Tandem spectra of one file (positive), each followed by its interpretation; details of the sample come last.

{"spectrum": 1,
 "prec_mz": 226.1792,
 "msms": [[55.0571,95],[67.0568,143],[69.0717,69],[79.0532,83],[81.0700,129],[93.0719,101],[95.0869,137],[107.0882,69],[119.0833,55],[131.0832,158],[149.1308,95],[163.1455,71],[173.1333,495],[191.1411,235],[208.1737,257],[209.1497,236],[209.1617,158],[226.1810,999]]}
Ion formula C13H24NO2+; adduct and structure open. This scan alone may not settle the call. It comes off at 3.1 min.

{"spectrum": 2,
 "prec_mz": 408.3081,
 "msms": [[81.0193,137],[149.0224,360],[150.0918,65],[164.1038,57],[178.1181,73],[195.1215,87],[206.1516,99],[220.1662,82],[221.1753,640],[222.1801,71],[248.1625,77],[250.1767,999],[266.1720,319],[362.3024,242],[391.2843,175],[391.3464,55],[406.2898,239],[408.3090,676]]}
Ion formula C24H42NO4+; adduct and structure open. This scan alone may not settle the call. It comes off at 3.1 min.

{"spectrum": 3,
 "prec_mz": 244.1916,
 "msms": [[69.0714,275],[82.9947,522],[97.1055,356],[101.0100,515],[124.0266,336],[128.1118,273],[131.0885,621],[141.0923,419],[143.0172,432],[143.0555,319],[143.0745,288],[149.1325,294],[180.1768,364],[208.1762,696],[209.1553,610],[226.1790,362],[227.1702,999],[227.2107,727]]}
Precursor loses H2O + NH3 to 209.1553, CH2O2 + H2O to 180.1768. Low-mass fragments fit 141.0923 C8H13O2+, 69.0714 C5H9+. It comes off at 3.1 min.

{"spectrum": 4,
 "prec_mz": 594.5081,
 "msms": [[277.2147,28],[279.2320,60,"C18H31O2+"],[391.3519,98],[405.3705,100,"C27H49O2+"],[407.3202,27],[419.3931,39],[433.3358,25],[447.3539,44],[477.3935,68,"C30H53O4+"],[495.4622,35],[505.4343,26],[513.4682,25],[523.4458,71],[532.1652,34],[541.4567,330],[559.4688,999,"C36H63O4+ loss of H2O + NH3"],[577.4790,471,"C36H65O5+ loss of NH3"],[594.5062,185,"precursor"]]}
Likely formula C36H64O5 ([M+NH4]+, ion C36H68NO5+). Estimated probability 0.86. It comes off at 3.1 min.

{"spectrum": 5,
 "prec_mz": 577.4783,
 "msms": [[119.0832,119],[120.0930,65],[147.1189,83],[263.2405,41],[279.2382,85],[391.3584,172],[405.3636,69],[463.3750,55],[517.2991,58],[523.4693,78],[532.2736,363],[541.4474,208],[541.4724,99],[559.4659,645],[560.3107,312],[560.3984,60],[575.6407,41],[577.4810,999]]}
Ion formula probably C36H65O5+. This scan alone may not settle the call. It comes off at 3.0 min.

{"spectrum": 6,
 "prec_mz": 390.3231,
 "msms": [[113.0967,21],[195.0368,24],[196.0409,28],[245.2268,32],[253.2500,25],[263.2360,44,"C18H31O+"],[281.2466,181,"C18H33O2+"],[299.2579,47,"C18H35O3+ loss of C3H9NO2"],[355.2844,999,"C21H39O4+ loss of H2O + NH3"],[373.2953,150,"C21H41O5+ loss of NH3"],[390.3214,54,"precursor"]]}
Likely formula C21H40O5 ([M+NH4]+, ion C21H44NO5+). Class: Glycerolipids. Estimated probability 0.99. It comes off at 1.3 min.

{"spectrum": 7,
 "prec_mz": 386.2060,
 "msms": [[83.0508,78],[175.0163,47,"C6H8O4P+"],[227.0473,37],[257.0572,86,"C11H14O5P+"],[313.1198,945,"C15H22O5P+ loss of C4H11N"],[369.1812,999,"C19H30O5P+ loss of NH3"],[386.2096,121,"precursor"]]}
Ion formula probably C19H33NO5P+. Estimated probability 0.57. It comes off at 0.8 min.

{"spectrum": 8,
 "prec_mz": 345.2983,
 "msms": [[57.0739,75],[59.0615,47],[71.0866,55,"C5H11+"],[81.0705,76,"C6H9+"],[85.1030,28],[95.0876,78],[97.1042,74],[104.9898,31],[253.2533,307,"C17H33O+ loss of C3H8O3"],[262.9870,81],[271.2617,63,"C17H35O2+ loss of C3H6O2"],[327.2664,101],[327.2899,999,"C20H39O3+ loss of H2O"],[328.0835,346],[345.3029,453,"precursor"]]}
Likely formula C20H40O4 ([M+H]+, ion C20H41O4+). Class: Glycerolipids. This scan alone may not settle the call. Estimated probability 0.87. It comes off at 3.2 min.

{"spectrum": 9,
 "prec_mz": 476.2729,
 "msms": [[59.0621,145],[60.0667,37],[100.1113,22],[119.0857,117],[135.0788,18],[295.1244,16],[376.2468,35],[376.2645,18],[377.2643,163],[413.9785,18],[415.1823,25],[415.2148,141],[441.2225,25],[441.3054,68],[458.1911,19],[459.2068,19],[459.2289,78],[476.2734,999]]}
Low-mass fragments fit 119.0857 C9H11+, 100.1113 C6H14N+. It comes off at 0.6 min.

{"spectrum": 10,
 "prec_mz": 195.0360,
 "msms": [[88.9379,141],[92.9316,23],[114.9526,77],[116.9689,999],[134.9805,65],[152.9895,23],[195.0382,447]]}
Likely inorganic or metal-containing ion. Estimated probability 0.80. It comes off at 3.2 min.

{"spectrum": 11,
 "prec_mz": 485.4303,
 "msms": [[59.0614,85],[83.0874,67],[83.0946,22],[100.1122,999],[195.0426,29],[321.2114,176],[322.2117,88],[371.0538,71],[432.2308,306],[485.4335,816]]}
Low-mass fragments fit 100.1122 C6H14N+, 59.0614 C2H7N2+. It comes off at 3.2 min.

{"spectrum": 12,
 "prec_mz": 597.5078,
 "msms": [[59.0627,104],[135.1142,62],[245.2215,191],[263.2393,149,"C18H31O+"],[281.2462,778,"C18H33O2+"],[299.2594,348,"C18H35O3+"],[317.2685,514,"C18H37O4+"],[419.3798,77],[526.4668,95],[537.2087,75],[539.3872,166],[544.4769,168],[561.4853,550,"C36H65O4+ loss of 2 H2O"],[562.4952,589],[579.4980,999,"C36H67O5+ loss of H2O"],[579.5333,71],[580.5029,126],[597.5093,437,"precursor"]]}
Ion formula probably C36H69O6+. Estimated probability 0.64. It comes off at 2.9 min.

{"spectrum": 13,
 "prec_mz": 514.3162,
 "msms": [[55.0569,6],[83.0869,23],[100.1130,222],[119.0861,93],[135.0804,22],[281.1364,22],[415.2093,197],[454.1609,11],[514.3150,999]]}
Candidate ion formulas, none certain: C30H44NO6+ 0.36. Low-mass fragments fit 119.0861 C9H11+, 100.1130 C6H14N+, 83.0869 C6H11+. It comes off at 0.8 min.

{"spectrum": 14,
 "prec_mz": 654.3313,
 "msms": [[337.0233,28],[393.0856,38],[469.1180,20],[525.1786,122,"C25H35O8P2+"],[581.2410,442,"C29H43O8P2+ loss of C4H11N"],[637.3029,999,"C33H51O8P2+ loss of NH3"],[654.3291,163,"precursor"]]}
Ion formula probably C33H54NO8P2+. Estimated probability 0.51. It comes off at 2.8 min.
Candidates for C33H50O8P2 [M+NH4]+, with the chance of each: CC(C)(C)c1ccc(OP2(=O)OCC3(CO2)COP(=O)(Oc2ccc(C(C)(C)C)cc2C(C)(C)C)OC3)c(C(C)(C)C)c1 (0.38); not listed (0.62)

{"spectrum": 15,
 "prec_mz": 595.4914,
 "msms": [[185.1178,38],[277.2148,32],[279.2309,69,"C18H31O2+"],[375.3577,46],[391.3557,165,"C26H47O2+"],[401.1967,73],[403.3579,27],[405.3734,117,"C27H49O2+"],[417.3363,54],[435.3510,165,"C27H47O4+"],[477.3950,40],[524.4519,26],[541.4616,55,"C36H61O3+ loss of 3 H2O"],[559.4709,471,"C36H63O4+ loss of 2 H2O"],[560.4741,234],[577.4821,999,"C36H65O5+ loss of H2O"],[578.4927,29],[595.4941,462,"precursor"]]}
Likely formula C36H66O6 ([M+H]+, ion C36H67O6+). Estimated probability 0.87. It comes off at 2.4 min.

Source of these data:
Organism: Homo sapiens
Method: positive mode QTOF
Material: fasted plasma
Clinical group: bipolar disorder (type I)
Dataset: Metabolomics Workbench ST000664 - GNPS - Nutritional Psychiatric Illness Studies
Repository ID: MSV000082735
